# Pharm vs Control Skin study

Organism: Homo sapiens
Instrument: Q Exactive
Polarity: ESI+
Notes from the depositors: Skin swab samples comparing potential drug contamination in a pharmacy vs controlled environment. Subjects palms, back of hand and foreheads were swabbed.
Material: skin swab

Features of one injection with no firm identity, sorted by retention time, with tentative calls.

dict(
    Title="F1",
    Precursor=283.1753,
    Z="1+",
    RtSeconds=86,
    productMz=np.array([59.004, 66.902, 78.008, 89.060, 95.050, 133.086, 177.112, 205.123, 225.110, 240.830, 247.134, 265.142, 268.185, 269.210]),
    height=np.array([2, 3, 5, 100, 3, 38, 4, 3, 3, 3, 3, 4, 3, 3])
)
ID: Likely Hexaethylene glycol, OCCOCCOCCOCCOCCOCCO (C12H26O7, [M+H]+). Class: Organooxygen compounds.
Ranked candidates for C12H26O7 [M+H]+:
  Hexaethylene glycol, OCCOCCOCCOCCOCCOCCO, p=0.81
  something else, p=0.19
Annotated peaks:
  m/z 89.060 C4H9O2+
  m/z 133.086 C6H13O3+
  m/z 177.112 C8H17O4+

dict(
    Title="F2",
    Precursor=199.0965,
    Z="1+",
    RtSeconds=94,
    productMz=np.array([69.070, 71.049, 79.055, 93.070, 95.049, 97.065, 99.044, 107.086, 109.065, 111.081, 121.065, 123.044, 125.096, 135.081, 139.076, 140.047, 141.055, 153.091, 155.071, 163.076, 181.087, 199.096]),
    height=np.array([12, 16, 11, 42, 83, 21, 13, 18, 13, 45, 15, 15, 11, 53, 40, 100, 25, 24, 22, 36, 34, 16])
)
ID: C10H15O4+; most likely C10H14O4 as [M+H]+. No structure assigned. This scan alone may not settle the call.
Annotated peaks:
  m/z 69.070 C5H9+
  m/z 71.049 C4H7O+
  m/z 79.055 C6H7+
  m/z 93.070 C7H9+
  m/z 95.049 C6H7O+
  m/z 97.065 C6H9O+
  m/z 99.044 C5H7O2+
  m/z 107.086 C8H11+
  m/z 109.065 C7H9O+
  m/z 111.081 C7H11O+
  m/z 121.065 C8H9O+
  m/z 123.044 C7H7O2+
  m/z 125.096 C8H13O+
  m/z 135.081 C9H11O+
  m/z 139.076 C8H11O2+
  m/z 140.047 C7H8O3+•
  m/z 141.055 C7H9O3+
  m/z 153.091 C9H13O2+
  m/z 155.071 C8H11O3+
  m/z 163.076 C10H11O2+
  m/z 181.087 C10H13O3+
  m/z 199.096 C10H15O4+ (precursor)

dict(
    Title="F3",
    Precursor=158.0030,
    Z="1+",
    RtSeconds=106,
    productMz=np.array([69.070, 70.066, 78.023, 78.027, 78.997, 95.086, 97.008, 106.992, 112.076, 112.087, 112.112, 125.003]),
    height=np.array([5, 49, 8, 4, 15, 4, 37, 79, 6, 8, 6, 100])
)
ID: Not annotated.

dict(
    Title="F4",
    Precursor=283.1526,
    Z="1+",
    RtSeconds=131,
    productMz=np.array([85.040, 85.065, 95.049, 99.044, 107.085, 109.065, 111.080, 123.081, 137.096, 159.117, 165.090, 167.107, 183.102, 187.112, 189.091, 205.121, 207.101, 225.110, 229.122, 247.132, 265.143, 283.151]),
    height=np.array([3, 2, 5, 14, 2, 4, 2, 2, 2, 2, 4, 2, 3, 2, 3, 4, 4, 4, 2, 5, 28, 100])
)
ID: Precursor loses H2O to 265.143, 2 H2O to 247.132. By mass alone: 159.117 C12H15+, 137.096 C9H13O+, 123.081 C8H11O+, 111.080 C7H11O+, 109.065 C7H9O+, 107.085 C8H11+, 99.044 C5H7O2+, 95.049 C6H7O+, 85.065 C5H9O+, 85.040 C3H5N2O+.

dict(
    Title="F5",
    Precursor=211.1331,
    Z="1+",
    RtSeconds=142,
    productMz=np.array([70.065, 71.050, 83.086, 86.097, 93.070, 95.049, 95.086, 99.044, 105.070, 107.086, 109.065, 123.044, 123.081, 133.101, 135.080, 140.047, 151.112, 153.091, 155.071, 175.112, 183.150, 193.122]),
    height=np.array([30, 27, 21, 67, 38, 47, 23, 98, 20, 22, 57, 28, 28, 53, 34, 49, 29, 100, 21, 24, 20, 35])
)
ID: Precursor loses H2O to 193.122, 2 H2O to 175.112, C4H8 to 155.071, C2H4O2 to 151.112. By mass alone: 155.071 C8H11O3+, 153.091 C9H13O2+, 151.112 C10H15O+, 135.080 C9H11O+, 133.101 C10H13+, 123.081 C8H11O+, 123.044 C7H7O2+, 109.065 C7H9O+, 107.086 C8H11+, 105.070 C8H9+, 99.044 C5H7O2+, 95.086 C7H11+, 95.049 C6H7O+, 93.070 C7H9+, 86.097 C5H12N+, 83.086 C6H11+, 71.050 C4H7O+. Often a marker: 86.097 (leucine or isoleucine immonium); isomers are possible.

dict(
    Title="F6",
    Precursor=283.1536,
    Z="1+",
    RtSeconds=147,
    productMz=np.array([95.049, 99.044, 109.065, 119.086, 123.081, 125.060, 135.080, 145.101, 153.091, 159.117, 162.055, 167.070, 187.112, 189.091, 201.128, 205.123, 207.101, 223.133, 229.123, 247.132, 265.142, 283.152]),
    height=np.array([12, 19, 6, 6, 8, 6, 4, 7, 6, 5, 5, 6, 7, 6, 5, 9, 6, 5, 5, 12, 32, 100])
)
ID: Precursor loses H2O to 265.142, 2 H2O to 247.132, 3 H2O to 229.123, C2H4O2 to 223.133. By mass alone: 159.117 C12H15+, 153.091 C9H13O2+, 145.101 C11H13+, 135.080 C9H11O+, 125.060 C7H9O2+, 123.081 C8H11O+, 119.086 C9H11+, 109.065 C7H9O+, 99.044 C5H7O2+, 95.049 C6H7O+.

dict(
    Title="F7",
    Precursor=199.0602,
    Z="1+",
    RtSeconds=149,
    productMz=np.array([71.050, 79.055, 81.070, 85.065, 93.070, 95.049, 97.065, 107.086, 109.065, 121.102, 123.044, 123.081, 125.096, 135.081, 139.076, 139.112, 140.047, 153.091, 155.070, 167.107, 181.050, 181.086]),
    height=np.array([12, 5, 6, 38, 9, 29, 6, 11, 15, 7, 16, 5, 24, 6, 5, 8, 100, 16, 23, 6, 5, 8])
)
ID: Tentatively Syringic acid, COc1cc(C(=O)O)cc(OC)c1O or a related isomer (C9H10O5, [M+H]+). Class: Benzene and substituted derivatives.
Ranked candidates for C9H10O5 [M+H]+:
  Syringic acid, COc1cc(C(=O)O)cc(OC)c1O, p=0.42
  3-Hydroxy-4,5-dimethoxybenzoic acid, COc1cc(C(=O)O)cc(O)c1OC, p=0.12
  something else, p=0.46
Annotated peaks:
  m/z 71.050 C4H7O+
  m/z 79.055 C6H7+
  m/z 81.070 C6H9+
  m/z 85.065 C5H9O+
  m/z 93.070 C7H9+
  m/z 95.049 C6H7O+
  m/z 97.065 C6H9O+
  m/z 109.065 C7H9O+
  m/z 123.044 C7H7O2+
  m/z 140.047 C7H8O3+•
  m/z 155.070 C8H11O3+
  m/z 181.050 C9H9O4+

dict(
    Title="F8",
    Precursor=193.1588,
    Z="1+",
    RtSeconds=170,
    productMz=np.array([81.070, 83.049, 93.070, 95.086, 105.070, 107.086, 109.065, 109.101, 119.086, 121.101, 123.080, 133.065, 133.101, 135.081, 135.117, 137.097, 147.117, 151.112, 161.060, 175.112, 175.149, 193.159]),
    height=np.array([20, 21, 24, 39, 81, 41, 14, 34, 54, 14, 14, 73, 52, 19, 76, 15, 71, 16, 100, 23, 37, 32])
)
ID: The ion is C13H21O+.
Annotated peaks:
  m/z 81.070 C6H9+
  m/z 83.049 C5H7O+
  m/z 93.070 C7H9+
  m/z 95.086 C7H11+
  m/z 105.070 C8H9+
  m/z 107.086 C8H11+
  m/z 109.065 C7H9O+
  m/z 109.101 C8H13+
  m/z 119.086 C9H11+
  m/z 121.101 C9H13+
  m/z 123.080 C8H11O+
  m/z 133.101 C10H13+
  m/z 135.081 C9H11O+
  m/z 135.117 C10H15+
  m/z 137.097 C9H13O+
  m/z 147.117 C11H15+
  m/z 151.112 C10H15O+
  m/z 175.149 C13H19+
  m/z 193.159 C13H21O+ (precursor)

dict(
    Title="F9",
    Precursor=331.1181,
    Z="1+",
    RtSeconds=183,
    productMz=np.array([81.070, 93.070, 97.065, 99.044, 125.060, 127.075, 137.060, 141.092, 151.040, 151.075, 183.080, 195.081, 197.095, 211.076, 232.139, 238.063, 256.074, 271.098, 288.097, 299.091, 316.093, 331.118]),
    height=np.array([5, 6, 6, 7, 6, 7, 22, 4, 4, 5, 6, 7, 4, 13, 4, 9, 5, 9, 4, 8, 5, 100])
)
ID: Ion formula probably C18H19O6+.
Annotated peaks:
  m/z 81.070 C6H9+
  m/z 93.070 C7H9+
  m/z 97.065 C6H9O+
  m/z 99.044 C5H7O2+
  m/z 125.060 C7H9O2+
  m/z 127.075 C7H11O2+
  m/z 137.060 C8H9O2+
  m/z 141.092 C8H13O2+
  m/z 151.040 C8H7O3+
  m/z 151.075 C9H11O2+
  m/z 183.080 C13H11O+
  m/z 195.081 C14H11O+
  m/z 211.076 C14H11O2+
  m/z 238.063 C15H10O3+•
  m/z 256.074 C15H12O4+•
  m/z 271.098 C16H15O4+
  m/z 299.091 C17H15O5+
  m/z 331.118 C18H19O6+ (precursor)

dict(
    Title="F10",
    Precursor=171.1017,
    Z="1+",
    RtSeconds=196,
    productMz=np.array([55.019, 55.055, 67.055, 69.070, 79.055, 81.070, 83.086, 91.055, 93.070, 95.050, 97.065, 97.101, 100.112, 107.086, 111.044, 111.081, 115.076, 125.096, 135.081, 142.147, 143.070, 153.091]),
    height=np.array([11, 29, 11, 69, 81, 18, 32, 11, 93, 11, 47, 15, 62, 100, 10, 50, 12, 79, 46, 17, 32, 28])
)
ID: C9H15O3+; most likely C9H14O3 as [M+H]+. No structure assigned.
Annotated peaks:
  m/z 55.019 C3H3O+
  m/z 55.055 C4H7+
  m/z 67.055 C5H7+
  m/z 69.070 C5H9+
  m/z 79.055 C6H7+
  m/z 81.070 C6H9+
  m/z 83.086 C6H11+
  m/z 91.055 C7H7+
  m/z 93.070 C7H9+
  m/z 95.050 C6H7O+
  m/z 97.065 C6H9O+
  m/z 97.101 C7H13+
  m/z 107.086 C8H11+
  m/z 111.044 C6H7O2+
  m/z 111.081 C7H11O+
  m/z 115.076 C6H11O2+
  m/z 125.096 C8H13O+
  m/z 135.081 C9H11O+
  m/z 143.070 C7H11O3+
  m/z 153.091 C9H13O2+

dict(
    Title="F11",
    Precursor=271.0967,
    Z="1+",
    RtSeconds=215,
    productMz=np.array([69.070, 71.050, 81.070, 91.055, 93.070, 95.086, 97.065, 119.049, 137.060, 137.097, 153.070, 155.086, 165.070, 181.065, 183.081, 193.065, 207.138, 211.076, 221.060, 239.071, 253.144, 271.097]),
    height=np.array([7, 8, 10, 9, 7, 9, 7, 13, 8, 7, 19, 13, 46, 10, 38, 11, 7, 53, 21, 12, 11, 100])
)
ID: Tentatively COc1cc(C=Cc2ccc(O)c(C=O)c2)ccc1O or a related isomer (C16H14O4, [M+H]+). Class: Stilbenes.
Ranked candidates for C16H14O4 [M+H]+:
  COc1cc(C=Cc2ccc(O)c(C=O)c2)ccc1O, p=0.12
  COc1cc(C=Cc2ccc(O)cc2)cc(C=O)c1O (in silico), p=0.05
  something else, p=0.83
Annotated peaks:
  m/z 69.070 C5H9+
  m/z 71.050 C4H7O+
  m/z 81.070 C6H9+
  m/z 91.055 C7H7+
  m/z 93.070 C7H9+
  m/z 97.065 C6H9O+
  m/z 119.049 C8H7O+
  m/z 137.060 C8H9O2+
  m/z 153.070 C12H9+
  m/z 155.086 C12H11+
  m/z 165.070 C13H9+
  m/z 181.065 C13H9O+
  m/z 183.081 C13H11O+
  m/z 193.065 C14H9O+
  m/z 211.076 C14H11O2+
  m/z 221.060 C15H9O2+
  m/z 239.071 C15H11O3+
  m/z 271.097 C16H15O4+ (precursor)

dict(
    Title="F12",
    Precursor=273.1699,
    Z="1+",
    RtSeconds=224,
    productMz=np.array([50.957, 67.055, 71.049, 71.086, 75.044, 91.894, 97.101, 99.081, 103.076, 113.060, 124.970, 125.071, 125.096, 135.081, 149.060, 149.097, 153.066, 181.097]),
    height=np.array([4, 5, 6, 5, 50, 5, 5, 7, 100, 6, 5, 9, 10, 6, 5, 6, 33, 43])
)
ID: C14H25O5+; most likely C14H24O5 as [M+H]+. No structure assigned. This scan alone may not settle the call.
Annotated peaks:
  m/z 67.055 C5H7+
  m/z 71.049 C4H7O+
  m/z 71.086 C5H11+
  m/z 75.044 C3H7O2+
  m/z 97.101 C7H13+
  m/z 99.081 C6H11O+
  m/z 103.076 C5H11O2+
  m/z 113.060 C6H9O2+
  m/z 125.096 C8H13O+
  m/z 135.081 C9H11O+
  m/z 149.060 C9H9O2+
  m/z 149.097 C10H13O+

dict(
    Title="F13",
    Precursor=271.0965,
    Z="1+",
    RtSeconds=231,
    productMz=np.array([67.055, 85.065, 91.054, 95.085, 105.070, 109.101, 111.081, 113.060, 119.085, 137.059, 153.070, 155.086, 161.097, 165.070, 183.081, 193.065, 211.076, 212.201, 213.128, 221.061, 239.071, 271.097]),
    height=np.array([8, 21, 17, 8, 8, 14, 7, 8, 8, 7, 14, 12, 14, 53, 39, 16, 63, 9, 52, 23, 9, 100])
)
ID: C16H15O4+; most likely C16H14O4 as [M+H]+. No structure assigned.
Ranked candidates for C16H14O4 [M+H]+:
  COc1cc(C=Cc2ccc(O)c(C=O)c2)ccc1O, p=0.06
  COc1cc(C=Cc2ccc(O)cc2)cc(C=O)c1O (in silico), p=0.05
  something else, p=0.89
Annotated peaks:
  m/z 67.055 C5H7+
  m/z 85.065 C5H9O+
  m/z 91.054 C7H7+
  m/z 105.070 C8H9+
  m/z 113.060 C6H9O2+
  m/z 119.085 C9H11+
  m/z 137.059 C8H9O2+
  m/z 153.070 C12H9+
  m/z 155.086 C12H11+
  m/z 165.070 C13H9+
  m/z 183.081 C13H11O+
  m/z 193.065 C14H9O+
  m/z 211.076 C14H11O2+
  m/z 221.061 C15H9O2+
  m/z 239.071 C15H11O3+
  m/z 271.097 C16H15O4+ (precursor)

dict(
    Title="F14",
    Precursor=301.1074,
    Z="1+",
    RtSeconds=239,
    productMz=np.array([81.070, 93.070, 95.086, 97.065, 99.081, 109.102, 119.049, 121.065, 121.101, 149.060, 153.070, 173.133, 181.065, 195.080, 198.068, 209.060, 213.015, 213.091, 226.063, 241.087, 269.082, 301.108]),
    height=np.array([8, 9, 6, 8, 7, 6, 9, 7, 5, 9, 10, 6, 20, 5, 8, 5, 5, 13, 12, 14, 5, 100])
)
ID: Tentatively COc1cc(C=Cc2cc(C=O)c(O)c(OC)c2)ccc1O or a related isomer (C17H16O5, [M+H]+).
Ranked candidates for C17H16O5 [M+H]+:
  COc1cc(C=Cc2cc(C=O)c(O)c(OC)c2)ccc1O, p=0.21
  something else, p=0.79
Annotated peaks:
  m/z 81.070 C6H9+
  m/z 93.070 C7H9+
  m/z 95.086 C7H11+
  m/z 97.065 C6H9O+
  m/z 99.081 C6H11O+
  m/z 119.049 C8H7O+
  m/z 121.065 C8H9O+
  m/z 121.101 C9H13+
  m/z 149.060 C9H9O2+
  m/z 153.070 C12H9+
  m/z 181.065 C13H9O+
  m/z 195.080 C14H11O+
  m/z 198.068 C13H10O2+•
  m/z 209.060 C14H9O2+
  m/z 213.091 C14H13O2+
  m/z 226.063 C14H10O3+•
  m/z 241.087 C15H13O3+
  m/z 269.082 C16H13O4+
  m/z 301.108 C17H17O5+ (precursor)

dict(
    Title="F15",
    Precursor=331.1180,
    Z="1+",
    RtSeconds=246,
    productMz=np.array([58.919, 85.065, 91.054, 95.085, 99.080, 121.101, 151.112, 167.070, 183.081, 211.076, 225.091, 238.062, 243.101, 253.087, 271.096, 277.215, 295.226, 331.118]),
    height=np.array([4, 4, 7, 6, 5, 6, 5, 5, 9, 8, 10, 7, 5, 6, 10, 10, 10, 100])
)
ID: Ion formula probably C18H19O6+.
Ranked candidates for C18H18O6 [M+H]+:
  COc1c2c(c(C=O)c3c(COC(C)=O)coc13)C(C)C(O)C=C2, p=0.16
  1beta-hydroxy-2alpha-hydro-asterogynin A, COC1C(=O)CC2(O)C(=O)c3c(ccc4c3CCC4=O)C2(C)C1O, p=0.08
  COc1ccccc1C(CC(=O)O)c1c(OC)cccc1C(=O)O, p=0.04
  something else, p=0.72
Annotated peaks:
  m/z 85.065 C5H9O+
  m/z 91.054 C7H7+
  m/z 95.085 C7H11+
  m/z 99.080 C6H11O+
  m/z 121.101 C9H13+
  m/z 151.112 C10H15O+
  m/z 167.070 C9H11O3+
  m/z 183.081 C13H11O+
  m/z 211.076 C14H11O2+
  m/z 225.091 C15H13O2+
  m/z 238.062 C15H10O3+•
  m/z 331.118 C18H19O6+ (precursor)

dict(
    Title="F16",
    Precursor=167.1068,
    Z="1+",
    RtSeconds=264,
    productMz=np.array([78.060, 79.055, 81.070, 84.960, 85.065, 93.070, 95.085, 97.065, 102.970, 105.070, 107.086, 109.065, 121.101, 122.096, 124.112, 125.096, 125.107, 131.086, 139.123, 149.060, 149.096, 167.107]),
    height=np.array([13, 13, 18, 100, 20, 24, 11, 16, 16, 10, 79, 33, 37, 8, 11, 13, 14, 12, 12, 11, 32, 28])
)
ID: The ion is C10H15O2+.
Annotated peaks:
  m/z 79.055 C6H7+
  m/z 81.070 C6H9+
  m/z 85.065 C5H9O+
  m/z 93.070 C7H9+
  m/z 95.085 C7H11+
  m/z 97.065 C6H9O+
  m/z 105.070 C8H9+
  m/z 107.086 C8H11+
  m/z 109.065 C7H9O+
  m/z 121.101 C9H13+
  m/z 125.096 C8H13O+
  m/z 131.086 C10H11+
  m/z 149.096 C10H13O+
  m/z 167.107 C10H15O2+ (precursor)

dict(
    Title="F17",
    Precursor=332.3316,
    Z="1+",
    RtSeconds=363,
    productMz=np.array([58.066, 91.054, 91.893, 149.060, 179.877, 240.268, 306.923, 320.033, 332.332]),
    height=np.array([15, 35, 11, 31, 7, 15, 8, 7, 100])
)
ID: [M]+ of C23H42N; probably Benzyl-dimethyl-tetradecylammonium, CCCCCCCCCCCCCC[N+](C)(C)Cc1ccccc1 or a near isomer.

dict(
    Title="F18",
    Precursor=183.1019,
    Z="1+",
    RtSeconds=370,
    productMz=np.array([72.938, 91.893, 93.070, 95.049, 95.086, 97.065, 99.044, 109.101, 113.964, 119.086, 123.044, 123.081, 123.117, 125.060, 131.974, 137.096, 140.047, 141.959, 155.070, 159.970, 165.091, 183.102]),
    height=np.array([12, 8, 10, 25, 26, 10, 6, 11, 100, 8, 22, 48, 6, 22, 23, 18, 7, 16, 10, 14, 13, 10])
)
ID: C10H15O3+; most likely C10H14O3 as [M+H]+. No structure assigned.
Annotated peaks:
  m/z 93.070 C7H9+
  m/z 95.049 C6H7O+
  m/z 95.086 C7H11+
  m/z 97.065 C6H9O+
  m/z 99.044 C5H7O2+
  m/z 109.101 C8H13+
  m/z 119.086 C9H11+
  m/z 123.044 C7H7O2+
  m/z 123.081 C8H11O+
  m/z 125.060 C7H9O2+
  m/z 137.096 C9H13O+
  m/z 155.070 C8H11O3+
  m/z 165.091 C10H13O2+
  m/z 183.102 C10H15O3+ (precursor)

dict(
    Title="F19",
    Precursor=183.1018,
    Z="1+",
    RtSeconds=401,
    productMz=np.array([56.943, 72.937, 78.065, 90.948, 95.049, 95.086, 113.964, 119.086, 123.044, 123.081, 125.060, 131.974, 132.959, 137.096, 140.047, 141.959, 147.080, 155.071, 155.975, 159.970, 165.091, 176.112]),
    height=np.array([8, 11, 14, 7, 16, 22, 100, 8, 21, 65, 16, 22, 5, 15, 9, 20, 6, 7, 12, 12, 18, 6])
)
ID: C10H15O3+; most likely C10H14O3 as [M+H]+. No structure assigned. Some main peaks are unassigned, so the spectrum may be mixed.

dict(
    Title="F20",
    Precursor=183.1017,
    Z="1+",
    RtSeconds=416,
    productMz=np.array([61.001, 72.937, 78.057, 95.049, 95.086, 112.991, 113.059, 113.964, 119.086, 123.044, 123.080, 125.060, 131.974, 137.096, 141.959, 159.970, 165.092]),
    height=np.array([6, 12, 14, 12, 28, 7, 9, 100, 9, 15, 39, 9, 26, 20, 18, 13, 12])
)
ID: C10H15O3+; most likely C10H14O3 as [M+H]+. No structure assigned. Some main peaks are unassigned, so the spectrum may be mixed.

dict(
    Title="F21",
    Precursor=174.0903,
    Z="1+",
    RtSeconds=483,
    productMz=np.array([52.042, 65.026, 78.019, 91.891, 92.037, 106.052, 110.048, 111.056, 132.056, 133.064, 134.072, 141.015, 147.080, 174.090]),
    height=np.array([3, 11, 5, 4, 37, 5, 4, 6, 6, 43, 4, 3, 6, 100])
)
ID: Precursor loses HCN to 147.080. By mass alone: 134.072 C7H8N3+, 132.056 C7H6N3+.

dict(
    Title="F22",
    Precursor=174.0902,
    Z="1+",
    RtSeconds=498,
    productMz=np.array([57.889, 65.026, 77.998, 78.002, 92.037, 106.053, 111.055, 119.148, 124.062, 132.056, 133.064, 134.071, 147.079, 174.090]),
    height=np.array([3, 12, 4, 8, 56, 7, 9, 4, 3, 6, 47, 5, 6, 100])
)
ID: Precursor loses HCN to 147.079. By mass alone: 134.071 C7H8N3+, 132.056 C7H6N3+.
